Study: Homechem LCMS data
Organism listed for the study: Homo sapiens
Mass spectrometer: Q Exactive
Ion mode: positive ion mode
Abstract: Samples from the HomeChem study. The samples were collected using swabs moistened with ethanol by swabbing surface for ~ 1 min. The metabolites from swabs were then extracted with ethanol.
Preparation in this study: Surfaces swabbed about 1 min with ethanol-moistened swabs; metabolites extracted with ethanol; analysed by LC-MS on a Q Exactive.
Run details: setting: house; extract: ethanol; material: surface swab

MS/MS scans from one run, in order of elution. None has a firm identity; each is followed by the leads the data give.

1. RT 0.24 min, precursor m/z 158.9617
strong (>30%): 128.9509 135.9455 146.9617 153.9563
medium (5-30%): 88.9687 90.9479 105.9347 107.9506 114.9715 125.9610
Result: Likely inorganic or metal-containing ion. (p = 0.80)

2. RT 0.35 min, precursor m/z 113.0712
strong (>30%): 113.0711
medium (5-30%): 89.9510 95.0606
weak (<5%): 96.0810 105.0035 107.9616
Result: Ion C5H9N2O+, likely [M+H]+ of C5H8N2O; structure open.

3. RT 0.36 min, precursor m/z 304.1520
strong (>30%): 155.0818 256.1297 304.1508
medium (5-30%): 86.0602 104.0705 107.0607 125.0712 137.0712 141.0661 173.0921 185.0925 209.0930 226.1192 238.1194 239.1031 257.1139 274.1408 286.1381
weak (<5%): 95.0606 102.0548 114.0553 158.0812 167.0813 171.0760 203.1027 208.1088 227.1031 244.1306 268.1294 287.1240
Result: Losses from the precursor: CH2O to 274.1408. By mass alone: 173.0921 C7H13N2O3+, 158.0812 C7H12NO3+, 155.0818 C7H11N2O2+, 141.0661 C6H9N2O2+, 137.0712 C7H9N2O+, 125.0712 C6H9N2O+, 107.0607 C6H7N2+, 104.0705 C4H10NO2+, 102.0548 C4H8NO2+, 86.0602 C4H8NO+. No confident formula. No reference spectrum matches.

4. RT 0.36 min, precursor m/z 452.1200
strong (>30%): 225.0554 [C14H9O3+] 243.0658 [C14H11O4+] 287.0556 [C15H11O6+] 331.0454 [C16H11O8+]
medium (5-30%): 199.0762 [C13H11O2+] 261.0764 [C14H13O5+] 269.0451 [C15H9O5+] 305.0665 [C15H13O7+] 349.0546 [C16H13O9+] 354.0313
weak (<5%): 122.0811
Result: Ion formula probably C20H22NO11+. (p = 0.59)

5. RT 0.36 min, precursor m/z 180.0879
strong (>30%): 136.0620 [C5H6N5+ (loss of C2H4O)] 180.0882 [precursor]
medium (5-30%): 88.0396
weak (<5%): 76.0397 94.0653 114.0552 134.0815 162.0771 [C7H8N5+ (loss of H2O)] 162.0917
Result: Ion formula probably C7H10N5O+. (p = 0.61).
Candidates for C7H9N5O [M+H]+, with the chance of each: 2-(6-aminopurin-9-yl)ethanol, Nc1ncnc2c1ncn2CCO (29%); 2-(6-imino-7H-purin-1-yl)ethanol, N=c1c2[nH]cnc2ncn1CCO (11%); none of these (60%)

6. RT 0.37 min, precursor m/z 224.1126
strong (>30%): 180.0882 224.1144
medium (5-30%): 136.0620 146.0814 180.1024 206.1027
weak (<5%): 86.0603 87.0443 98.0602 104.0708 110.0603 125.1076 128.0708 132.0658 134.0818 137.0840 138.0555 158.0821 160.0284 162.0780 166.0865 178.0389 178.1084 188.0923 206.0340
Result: Ion formula probably C8H18NO6+. This ion alone may not settle the call.

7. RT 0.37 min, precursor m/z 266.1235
strong (>30%): 104.0708 [C4H10NO2+] 146.0814 [C6H12NO3+] 230.1028 [C10H16NO5+ (loss of 2 H2O)] 248.1133 [C10H18NO6+ (loss of H2O)] 266.1244 [precursor]
medium (5-30%): 84.0447 [C4H6NO+] 86.0602 [C4H8NO+] 87.0443 [C4H7O2+] 97.0285 [C5H5O2+] 98.0602 [C5H8NO+] 98.9755 102.0552 [C4H8NO2+] 104.1072 [C5H14NO+] 110.0601 [C6H8NO+] 114.0552 [C5H8NO2+] 116.0708 [C5H10NO2+] 122.0813 [C4H12NO3+] 123.0555 128.0708 [C6H10NO2+] 132.0657 [C5H10NO3+] 134.0810 [C5H12NO3+] 140.0709 [C7H10NO2+] 144.0482 144.0656 [C6H10NO3+] 156.0658 [C7H10NO3+] 158.0815 [C7H12NO3+] 160.0970 [C7H14NO3+] 162.0766 [C6H12NO4+] 170.0815 [C8H12NO3+ (loss of C2H8O4)] 174.0764 [C7H12NO4+ (loss of C3H8O3)] 182.0815 [C9H12NO3+ (loss of CH8O4)] 188.0919 [C8H14NO4+ (loss of C2H6O3)] 206.1028 [C8H16NO5+ (loss of C2H4O2)] 212.0920 [C10H14NO4+ (loss of 3 H2O)] 218.1025 [C9H16NO5+ (loss of CH4O2)] 222.0993
Result: Tentatively O=CC(NCC(O)C(O)CO)C(O)C(O)C(O)CO or a related isomer (C10H21NO8, [M+H-H2O]+). This scan alone may not settle the call. (p = 0.57).
Candidates for C10H21NO8 [M+H-H2O]+, with the chance of each: O=CC(NCC(O)C(O)CO)C(O)C(O)C(O)CO (32%); none of these (68%)

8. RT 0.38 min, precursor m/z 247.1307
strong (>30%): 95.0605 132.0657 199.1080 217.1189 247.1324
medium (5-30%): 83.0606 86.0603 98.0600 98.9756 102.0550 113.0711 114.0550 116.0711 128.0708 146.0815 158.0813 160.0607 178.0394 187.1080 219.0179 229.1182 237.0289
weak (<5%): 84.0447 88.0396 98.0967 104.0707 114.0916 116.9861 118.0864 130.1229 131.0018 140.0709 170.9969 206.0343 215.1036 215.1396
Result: Losses from the precursor: CH2O to 217.1189. By mass alone: 160.0607 C6H10NO4+, 158.0813 C7H12NO3+, 146.0815 C6H12NO3+, 140.0709 C7H10NO2+, 132.0657 C5H10NO3+, 128.0708 C6H10NO2+, 116.0711 C5H10NO2+, 114.0916 C6H12NO+, 114.0550 C5H8NO2+, 113.0711 C5H9N2O+, 104.0707 C4H10NO2+, 102.0550 C4H8NO2+, 98.0967 C6H12N+, 98.0600 C5H8NO+, 95.0605 C5H7N2+, 88.0396 C3H6NO2+, 86.0603 C4H8NO+, 83.0606 C4H7N2+. No confident formula. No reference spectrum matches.

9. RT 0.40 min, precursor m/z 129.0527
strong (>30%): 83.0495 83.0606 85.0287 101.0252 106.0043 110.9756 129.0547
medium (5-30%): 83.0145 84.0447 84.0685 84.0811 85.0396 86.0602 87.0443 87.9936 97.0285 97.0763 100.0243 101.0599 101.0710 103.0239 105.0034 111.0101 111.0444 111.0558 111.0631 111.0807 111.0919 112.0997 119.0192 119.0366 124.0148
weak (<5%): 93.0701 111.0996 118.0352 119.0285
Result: By mass alone: 97.0285 C5H5O2+, 87.0443 C4H7O2+, 85.0396 C3H5N2O+, 85.0287 C4H5O2+, 84.0447 C4H6NO+, 83.0606 C4H7N2+. Often a marker: 84.0447 (glutamate or glutamine fragment); isomers are possible. No confident formula. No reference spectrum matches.

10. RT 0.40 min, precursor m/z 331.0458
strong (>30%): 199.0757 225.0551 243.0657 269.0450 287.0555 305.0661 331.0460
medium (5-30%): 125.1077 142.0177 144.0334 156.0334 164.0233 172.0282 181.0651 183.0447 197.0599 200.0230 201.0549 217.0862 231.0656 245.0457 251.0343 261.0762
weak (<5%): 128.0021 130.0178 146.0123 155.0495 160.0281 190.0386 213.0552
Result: Losses from the precursor: CO2 to 287.0555. By mass alone: 125.1077 C7H13N2+. No confident formula. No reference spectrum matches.

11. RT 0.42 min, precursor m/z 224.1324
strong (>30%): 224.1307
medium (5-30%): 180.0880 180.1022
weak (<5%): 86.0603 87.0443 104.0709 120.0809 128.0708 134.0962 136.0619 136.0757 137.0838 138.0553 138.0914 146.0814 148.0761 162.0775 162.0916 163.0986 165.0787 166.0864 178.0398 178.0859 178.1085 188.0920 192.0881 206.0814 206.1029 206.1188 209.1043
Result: Ion formula probably C8H19N2O5+. What was isolated is the M+1 isotope of that ion.

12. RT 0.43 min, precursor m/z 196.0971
strong (>30%): 168.0658 [C8H10NO3+ (loss of C2H4)] 196.0972 [precursor]
medium (5-30%): 124.0395 [C6H6NO2+ (loss of C4H8O)]
Result: Ion C10H14NO3+, likely [M]+ of C10H14NO3; structure open. (p = 0.84).
Candidates for C10H14NO3 [M]+, with the chance of each: CCOC(=O)c1ccc[n+](CCO)c1 (in silico) (17%); CCOC(=O)c1cc[n+](CCO)cc1 (in silico) (4%); none of these (79%)

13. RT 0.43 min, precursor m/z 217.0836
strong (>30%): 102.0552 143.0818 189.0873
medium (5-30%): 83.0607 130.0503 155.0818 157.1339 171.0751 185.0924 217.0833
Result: By mass alone: 155.0818 C7H11N2O2+, 143.0818 C6H11N2O2+, 130.0503 C5H8NO3+, 102.0552 C4H8NO2+, 83.0607 C4H7N2+. No confident formula. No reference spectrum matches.

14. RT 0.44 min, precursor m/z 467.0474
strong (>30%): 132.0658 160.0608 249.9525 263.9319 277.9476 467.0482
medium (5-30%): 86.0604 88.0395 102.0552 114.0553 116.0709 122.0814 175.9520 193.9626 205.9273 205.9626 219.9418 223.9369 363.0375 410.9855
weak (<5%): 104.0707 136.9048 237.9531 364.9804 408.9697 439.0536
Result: By mass alone: 160.0608 C6H10NO4+, 132.0658 C5H10NO3+, 122.0814 C4H12NO3+, 116.0709 C5H10NO2+, 114.0553 C5H8NO2+, 102.0552 C4H8NO2+, 88.0395 C3H6NO2+, 86.0604 C4H8NO+. No confident formula. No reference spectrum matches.

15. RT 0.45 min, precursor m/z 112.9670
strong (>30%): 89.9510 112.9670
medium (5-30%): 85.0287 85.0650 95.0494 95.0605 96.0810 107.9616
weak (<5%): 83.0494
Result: No confident formula. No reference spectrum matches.

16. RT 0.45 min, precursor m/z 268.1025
strong (>30%): 136.0620 [C5H6N5+]
medium (5-30%): 164.1073 178.0726 [C7H8N5O+ (loss of C3H6O3)] 222.0985 [C9H12N5O2+ (loss of CH2O2)] 268.1054 [precursor]
weak (<5%): 87.0443 [C4H7O2+]
Result: Ion formula probably C10H14N5O4+. (p = 0.62)
